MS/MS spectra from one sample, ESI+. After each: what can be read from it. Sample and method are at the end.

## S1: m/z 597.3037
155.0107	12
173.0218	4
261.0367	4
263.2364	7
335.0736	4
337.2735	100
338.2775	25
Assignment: Tentatively the lipid LPI 18:2 (C27H49O12P, [M+H]+). (p = 0.67). Observed at 394 s.
Peak assignments: 155.0107 C3H8O5P+ | 173.0218 C3H10O6P+ | 261.0367 C6H14O9P+ | 263.2364 C18H31O+ | 335.0736 C9H20O11P+ | 337.2735 C21H37O3+

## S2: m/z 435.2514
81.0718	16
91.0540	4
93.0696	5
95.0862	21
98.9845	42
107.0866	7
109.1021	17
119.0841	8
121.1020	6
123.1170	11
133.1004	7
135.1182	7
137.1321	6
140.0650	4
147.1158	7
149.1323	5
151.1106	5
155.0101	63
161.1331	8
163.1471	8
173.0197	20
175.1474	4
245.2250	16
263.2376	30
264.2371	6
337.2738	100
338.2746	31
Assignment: Tentatively the lipid LPA 18:2 (C21H39O7P, [M+H]+). (p = 0.58). Observed at 430 s.
Peak assignments: 91.0540 C7H7+ | 93.0696 C7H9+ | 95.0862 C7H11+ | 98.9845 H4O4P+ | 109.1021 C8H13+ | 121.1020 C9H13+ | 123.1170 C9H15+ | 133.1004 C10H13+ | 137.1321 C10H17+ | 147.1158 C11H15+ | 149.1323 C11H17+ | 155.0101 C3H8O5P+ | 161.1331 C12H17+ | 163.1471 C12H19+ | 175.1474 C13H19+ | 263.2376 C18H31O+ | 337.2738 C21H37O3+ (H3PO4 lost)

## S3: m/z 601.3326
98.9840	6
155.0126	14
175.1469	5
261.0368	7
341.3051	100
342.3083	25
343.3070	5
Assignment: Likely the lipid LPI 18:0 (C27H53O12P, [M+H]+). (p = 0.77). Observed at 445 s.
Peak assignments: 98.9840 H4O4P+ | 261.0368 C6H14O9P+ | 341.3051 C21H41O3+

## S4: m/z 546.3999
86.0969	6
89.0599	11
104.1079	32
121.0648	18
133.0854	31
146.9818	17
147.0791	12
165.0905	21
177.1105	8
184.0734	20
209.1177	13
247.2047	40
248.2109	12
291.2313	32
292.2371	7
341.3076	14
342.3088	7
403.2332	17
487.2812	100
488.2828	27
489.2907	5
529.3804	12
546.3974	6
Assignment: Composition C29H56NO8+; not identified further. (p = 0.95). Observed at 460 s.
Peak assignments: 121.0648 C8H9O+ | 165.0905 C10H13O2+ | 184.0734 C9H12O4+• | 209.1177 C12H17O3+ | 247.2047 C17H27O+ | 291.2313 C19H31O2+ | 403.2332 C20H35O8+ | 546.3974 C29H56NO8+ precursor

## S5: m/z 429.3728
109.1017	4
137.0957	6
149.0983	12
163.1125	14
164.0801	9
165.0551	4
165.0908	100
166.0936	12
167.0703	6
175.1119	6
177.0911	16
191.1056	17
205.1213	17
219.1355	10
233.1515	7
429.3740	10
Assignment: Composition C29H49O2+; not identified further. This scan alone may not settle the call. (p = 0.94). Observed at 570 s.
Peak assignments: 109.1017 C8H13+ | 137.0957 C9H13O+ | 163.1125 C11H15O+ | 165.0908 C10H13O2+ | 175.1119 C12H15O+ | 177.0911 C11H13O2+ | 191.1056 C12H15O2+ | 205.1213 C13H17O2+ | 429.3740 C29H49O2+ precursor
Possible structures for C29H48O2 [M+H]+ (probability): C=C(C)CCCC(C)CCCC(C)CCCC1(C)CCc2c(C)c(O)c(C)c(C)c2O1 0.30 | C=C(C)C(CCC(C)CCCC(C)C)CCC1(C)CCc2c(C)c(O)c(C)c(C)c2O1 0.03 | something else 0.67

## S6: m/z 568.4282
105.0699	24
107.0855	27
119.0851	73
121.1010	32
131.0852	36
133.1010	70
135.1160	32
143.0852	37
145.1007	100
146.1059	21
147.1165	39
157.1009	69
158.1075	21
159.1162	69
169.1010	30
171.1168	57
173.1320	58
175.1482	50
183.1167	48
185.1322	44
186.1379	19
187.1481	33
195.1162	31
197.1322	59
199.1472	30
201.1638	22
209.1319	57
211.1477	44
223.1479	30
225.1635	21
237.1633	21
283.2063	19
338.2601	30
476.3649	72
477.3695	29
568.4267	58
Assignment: By mass alone: 173.1320 C13H17+, 171.1168 C13H15+, 169.1010 C13H13+, 159.1162 C12H15+, 157.1009 C12H13+, 147.1165 C11H15+, 145.1007 C11H13+, 143.0852 C11H11+, 133.1010 C10H13+, 131.0852 C10H11+, 121.1010 C9H13+, 119.0851 C9H11+, 107.0855 C8H11+, 105.0699 C8H9+. Tentative formulas, best first: C36H59NO2P+ 0.13. Observed at 580 s.

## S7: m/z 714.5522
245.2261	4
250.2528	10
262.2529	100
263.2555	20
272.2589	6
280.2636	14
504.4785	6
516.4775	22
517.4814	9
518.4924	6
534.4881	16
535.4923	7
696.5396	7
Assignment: Tentatively the lipid HexCer 34:2;O3 (C40H75NO9, [M+H]+). (p = 0.53). Observed at 596 s.
Peak assignments: 245.2261 C18H29+ | 250.2528 C17H32N+ | 262.2529 C18H32N+ | 272.2589 C16H34NO2+ | 280.2636 C18H34NO+ | 504.4785 C33H62NO2+ | 516.4775 C34H62NO2+ | 518.4924 C34H64NO2+ | 534.4881 C34H64NO3+ | 696.5396 C40H74NO8+ (H2O lost)

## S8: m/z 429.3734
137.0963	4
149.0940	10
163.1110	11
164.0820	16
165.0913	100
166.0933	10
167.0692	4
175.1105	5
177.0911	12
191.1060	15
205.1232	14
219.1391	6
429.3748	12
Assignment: Ion C29H49O2+, likely [M+H]+ of C29H48O2; structure open. (p = 0.74). Observed at 601 s.
Peak assignments: 137.0963 C9H13O+ | 163.1110 C11H15O+ | 165.0913 C10H13O2+ | 177.0911 C11H13O2+ | 191.1060 C12H15O2+ | 429.3748 C29H49O2+ precursor
Possible structures for C29H48O2 [M+H]+ (probability): C=C(C)CCCC(C)CCCC(C)CCCC1(C)CCc2c(C)c(O)c(C)c(C)c2O1 0.30 | C=C(C)C(CCC(C)CCCC(C)C)CCC1(C)CCc2c(C)c(O)c(C)c(C)c2O1 0.03 | something else 0.67

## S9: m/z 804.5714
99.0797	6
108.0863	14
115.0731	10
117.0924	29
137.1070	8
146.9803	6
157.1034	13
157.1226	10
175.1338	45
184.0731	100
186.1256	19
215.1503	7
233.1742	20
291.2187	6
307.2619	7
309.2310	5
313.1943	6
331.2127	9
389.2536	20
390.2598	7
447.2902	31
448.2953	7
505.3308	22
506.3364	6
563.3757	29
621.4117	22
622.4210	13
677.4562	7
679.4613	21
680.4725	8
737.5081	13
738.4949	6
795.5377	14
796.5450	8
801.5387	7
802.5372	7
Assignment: Best ion formula, uncertain: C43H83NO10P+. This scan alone may not settle the call. (p = 0.72). Observed at 614 s.
Peak assignments: 99.0797 C6H11O+ | 157.1226 C9H17O2+ | 184.0731 C5H15NO4P+ | 233.1742 C12H25O4+ | 307.2619 C20H35O2+ | 313.1943 C24H25+ | 331.2127 C17H31O6+ | 389.2536 C20H37O7+ | 505.3308 C26H50O7P+ | 621.4117 C32H62O9P+ | 737.5081 C42H74O8P+ (CH9NO2 lost)

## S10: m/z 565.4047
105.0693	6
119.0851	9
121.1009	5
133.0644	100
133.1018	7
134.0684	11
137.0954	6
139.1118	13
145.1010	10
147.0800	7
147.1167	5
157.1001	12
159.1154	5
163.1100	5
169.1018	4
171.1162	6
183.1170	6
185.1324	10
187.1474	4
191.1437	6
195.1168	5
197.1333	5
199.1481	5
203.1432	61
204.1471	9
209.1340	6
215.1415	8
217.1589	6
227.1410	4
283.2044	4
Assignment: Likely Canthaxanthin (Euglenanone), CC(C=CC=C(C)C=CC1=C(C)C(=O)CCC1(C)C)=CC=CC=C(C)C=CC=C(C)C=CC1=C(C)C(=O)CCC1(C)C (C40H52O2, [M+H]+). (p = 0.72). Observed at 615 s.
Peak assignments: 105.0693 C8H9+ | 119.0851 C9H11+ | 121.1009 C9H13+ | 133.0644 C9H9O+ | 133.1018 C10H13+ | 137.0954 C9H13O+ (piece *C1=C(C)C(=O)CCC1(C)C) | 139.1118 C9H15O+ (piece *C1=C(C)C(=O)CCC1(C)C) | 145.1010 C11H13+ | 147.0800 C10H11O+ | 147.1167 C11H15+ | 157.1001 C12H13+ | 169.1018 C13H13+ | 171.1162 C13H15+ | 183.1170 C14H15+ | 185.1324 C14H17+ | 187.1474 C14H19+ | 191.1437 C13H19O+ | 195.1168 C15H15+ | 197.1333 C15H17+ | 199.1481 C15H19+ | 203.1432 C14H19O+ (piece *C=C(C)C=CC1=C(C)C(=O)CCC1(C)C) | 217.1589 C15H21O+ | 283.2044 C20H27O+
Possible structures for C40H52O2 [M+H]+ (probability): Canthaxanthin (Euglenanone), CC(C=CC=C(C)C=CC1=C(C)C(=O)CCC1(C)C)=CC=CC=C(C)C=CC=C(C)C=CC1=C(C)C(=O)CCC1(C)C 0.72 | CC(C=CC=C(C)C=CC1=CC(=O)C(C)CC1(C)C)=CC=CC=C(C)C=CC=C(C)C=CC1=C(C)C(=O)CCC1(C)C 0.05 | CC(C=CC=C(C)C=CC1=C(C)C(=O)CCC1(C)C)=CC=CC=C(C)C=CC=C(C)C=CC1C=C(C)C(=O)CC1(C)C 0.03 | something else 0.20

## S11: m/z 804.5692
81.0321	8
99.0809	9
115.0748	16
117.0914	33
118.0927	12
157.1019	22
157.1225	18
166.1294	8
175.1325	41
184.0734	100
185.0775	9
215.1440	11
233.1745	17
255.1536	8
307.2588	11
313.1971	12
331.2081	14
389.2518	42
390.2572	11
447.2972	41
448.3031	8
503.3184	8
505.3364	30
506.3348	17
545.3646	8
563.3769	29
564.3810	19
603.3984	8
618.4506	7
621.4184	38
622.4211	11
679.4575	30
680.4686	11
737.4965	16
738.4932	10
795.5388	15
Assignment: By mass alone: 157.1225 C9H17O2+, 117.0914 C6H13O2+, 99.0809 C6H11O+. Observed at 619 s.

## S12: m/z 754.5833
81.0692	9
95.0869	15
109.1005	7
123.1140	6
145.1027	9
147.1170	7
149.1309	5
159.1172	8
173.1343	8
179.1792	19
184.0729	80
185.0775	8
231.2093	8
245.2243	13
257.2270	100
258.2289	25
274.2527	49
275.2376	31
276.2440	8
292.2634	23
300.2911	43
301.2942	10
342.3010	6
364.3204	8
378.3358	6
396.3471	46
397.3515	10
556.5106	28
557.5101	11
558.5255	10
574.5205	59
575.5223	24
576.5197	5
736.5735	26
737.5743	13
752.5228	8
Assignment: Neutral losses: H2O to 736.5735, C6H12O6 to 574.5205. By mass alone: 159.1172 C12H15+, 147.1170 C11H15+, 109.1005 C8H13+, 81.0692 C6H9+. Observed at 625 s.

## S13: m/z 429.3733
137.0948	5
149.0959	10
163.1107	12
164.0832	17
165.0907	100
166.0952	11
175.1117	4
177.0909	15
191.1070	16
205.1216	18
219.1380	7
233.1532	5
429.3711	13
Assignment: Ion C29H49O2+, likely [M+H]+ of C29H48O2; structure open. (p = 0.74). Observed at 633 s.
Peak assignments: 149.0959 C10H13O+ | 163.1107 C11H15O+ | 164.0832 C10H12O2+• | 165.0907 C10H13O2+ | 175.1117 C12H15O+ | 177.0909 C11H13O2+ | 191.1070 C12H15O2+ | 205.1216 C13H17O2+ | 219.1380 C14H19O2+ | 233.1532 C15H21O2+ | 429.3711 C29H49O2+ precursor
Possible structures for C29H48O2 [M+H]+ (probability): C=C(C)CCCC(C)CCCC(C)CCCC1(C)CCc2c(C)c(O)c(C)c(C)c2O1 0.30 | C=C(C)C(CCC(C)CCCC(C)C)CCC1(C)CCc2c(C)c(O)c(C)c(C)c2O1 0.03 | something else 0.67

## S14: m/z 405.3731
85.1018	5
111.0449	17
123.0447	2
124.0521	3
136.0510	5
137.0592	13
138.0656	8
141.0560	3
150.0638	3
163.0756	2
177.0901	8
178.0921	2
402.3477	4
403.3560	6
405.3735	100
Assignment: Likely 5-henicosylbenzene-1,3-diol, CCCCCCCCCCCCCCCCCCCCCc1cc(O)cc(O)c1 or a close isomer (C27H48O2, [M+H]+). Class: Phenols. (p = 0.71). Observed at 635 s.
Peak assignments: 85.1018 C6H13+ | 111.0449 C6H7O2+ | 123.0447 C7H7O2+ | 124.0521 C7H8O2+• | 137.0592 C8H9O2+ | 405.3735 C27H49O2+ precursor
Possible structures for C27H48O2 [M+H]+ (probability): 5-henicosylbenzene-1,3-diol, CCCCCCCCCCCCCCCCCCCCCc1cc(O)cc(O)c1 0.71 | something else 0.29

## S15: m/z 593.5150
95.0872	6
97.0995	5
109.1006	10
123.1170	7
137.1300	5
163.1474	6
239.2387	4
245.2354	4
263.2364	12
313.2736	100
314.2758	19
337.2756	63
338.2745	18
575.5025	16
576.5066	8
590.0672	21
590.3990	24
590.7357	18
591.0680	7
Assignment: Best ion formula, uncertain: C37H69O5+. Another ion of the same compound would help confirm this. Observed at 638 s.

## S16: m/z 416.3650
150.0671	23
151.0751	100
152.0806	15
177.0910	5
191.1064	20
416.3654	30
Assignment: Tentative formulas, best first: C24H51NO2P+ 0.12. Observed at 651 s.

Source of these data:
Source given for the study: food metagenome
Instrument: maXis
This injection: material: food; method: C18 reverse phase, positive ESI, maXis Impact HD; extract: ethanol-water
Data set: GFOP - Food - Plate1-26;28
MassIVE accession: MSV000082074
